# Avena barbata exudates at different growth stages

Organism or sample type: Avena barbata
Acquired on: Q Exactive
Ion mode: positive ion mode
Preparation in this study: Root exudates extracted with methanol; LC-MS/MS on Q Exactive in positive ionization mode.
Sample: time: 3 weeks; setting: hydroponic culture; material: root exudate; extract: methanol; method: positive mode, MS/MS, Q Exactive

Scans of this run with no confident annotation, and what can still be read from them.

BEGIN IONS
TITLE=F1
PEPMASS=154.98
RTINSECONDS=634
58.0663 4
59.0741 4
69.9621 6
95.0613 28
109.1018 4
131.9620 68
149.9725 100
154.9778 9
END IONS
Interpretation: Likely inorganic or metal-containing ion.

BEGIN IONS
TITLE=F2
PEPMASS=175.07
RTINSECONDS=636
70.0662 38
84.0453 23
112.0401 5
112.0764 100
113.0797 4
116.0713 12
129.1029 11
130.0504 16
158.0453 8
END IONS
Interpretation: Low-mass fragments fit 130.0504 C5H8NO3+.

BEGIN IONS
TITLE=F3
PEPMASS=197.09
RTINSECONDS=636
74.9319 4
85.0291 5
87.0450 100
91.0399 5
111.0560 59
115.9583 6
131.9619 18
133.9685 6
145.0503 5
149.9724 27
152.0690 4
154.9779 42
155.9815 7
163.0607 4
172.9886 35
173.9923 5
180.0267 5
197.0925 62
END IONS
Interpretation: Low-mass fragments fit 87.0450 C4H7O2+, 85.0291 C4H5O2+.

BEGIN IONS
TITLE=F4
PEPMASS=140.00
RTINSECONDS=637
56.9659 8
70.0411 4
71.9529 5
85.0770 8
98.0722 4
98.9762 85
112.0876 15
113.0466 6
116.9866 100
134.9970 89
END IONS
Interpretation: Likely inorganic or metal-containing ion.

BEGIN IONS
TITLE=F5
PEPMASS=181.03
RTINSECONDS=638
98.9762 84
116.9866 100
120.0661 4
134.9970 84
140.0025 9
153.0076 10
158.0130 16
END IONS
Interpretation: Likely calcium adduct ion: CaC9H10Na+.

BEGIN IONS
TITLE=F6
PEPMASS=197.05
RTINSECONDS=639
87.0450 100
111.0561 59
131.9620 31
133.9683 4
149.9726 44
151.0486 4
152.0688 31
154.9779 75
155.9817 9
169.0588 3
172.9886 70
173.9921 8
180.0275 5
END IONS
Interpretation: Likely iron adduct ion: FeC8H15NO+.

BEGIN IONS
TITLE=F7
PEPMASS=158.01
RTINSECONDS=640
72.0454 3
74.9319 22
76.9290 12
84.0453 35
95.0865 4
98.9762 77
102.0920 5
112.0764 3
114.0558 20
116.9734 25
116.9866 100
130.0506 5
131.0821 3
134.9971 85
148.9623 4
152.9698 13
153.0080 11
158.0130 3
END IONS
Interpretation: Likely inorganic or metal-containing ion.

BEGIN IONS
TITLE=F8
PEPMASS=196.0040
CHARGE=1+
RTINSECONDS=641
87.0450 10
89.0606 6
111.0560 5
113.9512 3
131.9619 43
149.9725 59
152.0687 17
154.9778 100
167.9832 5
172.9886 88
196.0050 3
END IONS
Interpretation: Likely inorganic or metal-containing ion.
